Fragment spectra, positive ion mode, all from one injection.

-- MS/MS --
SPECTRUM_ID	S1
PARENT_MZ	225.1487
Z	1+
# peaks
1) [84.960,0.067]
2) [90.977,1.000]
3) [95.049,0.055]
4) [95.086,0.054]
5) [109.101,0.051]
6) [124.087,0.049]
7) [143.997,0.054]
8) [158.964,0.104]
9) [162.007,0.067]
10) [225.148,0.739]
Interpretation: Ion formula C13H21O3+; adduct and structure open. This scan alone may not settle the call. Some main peaks are unassigned, so the spectrum may be mixed. Eluted at 255 s.

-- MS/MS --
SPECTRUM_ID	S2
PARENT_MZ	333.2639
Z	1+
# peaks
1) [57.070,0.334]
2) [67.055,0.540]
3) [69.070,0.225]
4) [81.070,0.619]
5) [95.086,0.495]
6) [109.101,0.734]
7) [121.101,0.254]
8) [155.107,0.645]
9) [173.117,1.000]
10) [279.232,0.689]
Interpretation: Ion formula probably C18H37O5+. (p = 0.83). Eluted at 267 s.
Peaks: 57.070 C4H9+ | 67.055 C5H7+ | 69.070 C5H9+ | 81.070 C6H9+ | 95.086 C7H11+ | 109.101 C8H13+ | 121.101 C9H13+ | 155.107 C9H15O2+ (loss of C9H22O3) | 173.117 C9H17O3+ (loss of C9H20O2) | 279.232 C18H31O2+ (loss of 3 H2O)

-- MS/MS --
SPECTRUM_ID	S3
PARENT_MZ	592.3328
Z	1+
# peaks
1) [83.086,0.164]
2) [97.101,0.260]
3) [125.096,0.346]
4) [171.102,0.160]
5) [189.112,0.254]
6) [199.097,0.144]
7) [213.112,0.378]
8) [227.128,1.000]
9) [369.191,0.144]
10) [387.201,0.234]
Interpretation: Ion formula probably C28H50NO12+. Eluted at 269 s.
Peaks: 83.086 C6H11+ | 97.101 C7H13+ | 125.096 C8H13O+ | 171.102 C9H15O3+ | 189.112 C9H17O4+ | 199.097 C10H15O4+ | 213.112 C11H17O4+ | 227.128 C12H19O4+ | 369.191 C19H29O7+ | 387.201 C19H31O8+

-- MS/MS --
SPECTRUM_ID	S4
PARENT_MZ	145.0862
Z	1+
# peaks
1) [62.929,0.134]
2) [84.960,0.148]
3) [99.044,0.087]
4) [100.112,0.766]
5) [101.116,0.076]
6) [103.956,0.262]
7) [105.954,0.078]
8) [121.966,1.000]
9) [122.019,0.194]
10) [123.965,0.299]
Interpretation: Ion formula probably C7H13O3+. This spectrum alone may not be enough to confirm it. Some main peaks are unassigned, so the spectrum may be mixed. Eluted at 270 s.

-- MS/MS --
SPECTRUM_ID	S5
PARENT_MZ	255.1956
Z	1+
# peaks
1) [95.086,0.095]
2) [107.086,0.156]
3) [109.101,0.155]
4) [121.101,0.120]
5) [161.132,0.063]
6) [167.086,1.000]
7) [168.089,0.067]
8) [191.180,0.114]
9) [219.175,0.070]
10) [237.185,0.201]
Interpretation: Ion C15H27O3+, likely [M+H]+ of C15H26O3; structure open. Some main peaks are unassigned, so the spectrum may be mixed. Eluted at 276 s.

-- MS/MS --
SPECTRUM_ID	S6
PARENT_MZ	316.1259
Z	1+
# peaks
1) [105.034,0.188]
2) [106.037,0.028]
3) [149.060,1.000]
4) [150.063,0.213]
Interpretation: Ion formula probably C18H19O5+. What was isolated is the M+1 isotope of that ion. (p = 0.78). Eluted at 302 s.

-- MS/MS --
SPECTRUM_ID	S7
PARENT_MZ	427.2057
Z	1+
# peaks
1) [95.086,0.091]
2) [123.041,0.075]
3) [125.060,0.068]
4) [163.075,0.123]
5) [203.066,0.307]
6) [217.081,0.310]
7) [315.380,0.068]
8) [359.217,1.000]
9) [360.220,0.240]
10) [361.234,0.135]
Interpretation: Fragments with one fitting formula: 125.060 C7H9O2+, 95.086 C7H11+. Eluted at 312 s.

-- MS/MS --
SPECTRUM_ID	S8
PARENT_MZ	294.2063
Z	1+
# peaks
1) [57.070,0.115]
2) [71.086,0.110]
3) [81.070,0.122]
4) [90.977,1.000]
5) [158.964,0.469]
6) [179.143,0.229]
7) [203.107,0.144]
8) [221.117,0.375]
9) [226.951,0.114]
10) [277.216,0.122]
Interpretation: Ion C17H28NO3+, likely [M+NH4]+ of C17H24O3; structure open. Some main peaks are unassigned, so the spectrum may be mixed. Eluted at 332 s.

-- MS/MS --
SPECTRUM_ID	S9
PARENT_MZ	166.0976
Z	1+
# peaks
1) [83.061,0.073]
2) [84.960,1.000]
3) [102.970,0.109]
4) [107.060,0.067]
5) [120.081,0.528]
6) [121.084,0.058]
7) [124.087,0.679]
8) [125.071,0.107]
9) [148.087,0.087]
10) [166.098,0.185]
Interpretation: Ion C8H12N3O+, likely [M+H]+ of C8H11N3O; structure open. Eluted at 356 s.

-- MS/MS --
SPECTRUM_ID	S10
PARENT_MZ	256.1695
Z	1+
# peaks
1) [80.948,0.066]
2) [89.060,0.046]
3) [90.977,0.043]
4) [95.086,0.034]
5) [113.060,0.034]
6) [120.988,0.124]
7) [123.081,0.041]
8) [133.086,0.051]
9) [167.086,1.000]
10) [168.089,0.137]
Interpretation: Ion formula probably C17H22NO+. (p = 0.78). Eluted at 423 s.
Peaks: 123.081 C8H11O+ (loss of C9H11N) | 167.086 C13H11+ (loss of C4H11NO)

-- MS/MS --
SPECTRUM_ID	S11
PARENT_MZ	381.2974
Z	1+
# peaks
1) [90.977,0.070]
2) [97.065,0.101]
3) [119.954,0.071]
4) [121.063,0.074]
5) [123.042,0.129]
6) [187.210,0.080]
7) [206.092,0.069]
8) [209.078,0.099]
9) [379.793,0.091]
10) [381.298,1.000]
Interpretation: Ion formula C21H42NaO4+; adduct and structure open. Another ion of the same compound would help confirm this. Eluted at 429 s.

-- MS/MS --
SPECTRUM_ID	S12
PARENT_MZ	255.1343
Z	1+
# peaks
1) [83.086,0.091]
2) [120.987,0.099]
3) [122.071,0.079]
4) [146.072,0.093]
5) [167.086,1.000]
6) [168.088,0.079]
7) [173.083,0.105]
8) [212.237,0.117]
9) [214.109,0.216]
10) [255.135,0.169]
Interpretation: Fragments with one fitting formula: 173.083 C9H9N4+, 146.072 C8H8N3+, 122.071 C6H8N3+, 83.086 C6H11+. Eluted at 466 s.

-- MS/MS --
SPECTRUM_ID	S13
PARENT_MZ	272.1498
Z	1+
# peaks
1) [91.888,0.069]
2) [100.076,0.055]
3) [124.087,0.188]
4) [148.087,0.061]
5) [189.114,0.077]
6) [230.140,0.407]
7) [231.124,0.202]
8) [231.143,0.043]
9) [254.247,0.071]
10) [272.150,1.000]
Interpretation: Mass differences fit C2H2O to 230.140. Fragments with one fitting formula: 148.087 C8H10N3+, 124.087 C6H10N3+, 100.076 C5H10NO+. Tentative formulas, best first: C14H18N5O+ (69% of fragment height). Eluted at 494 s.
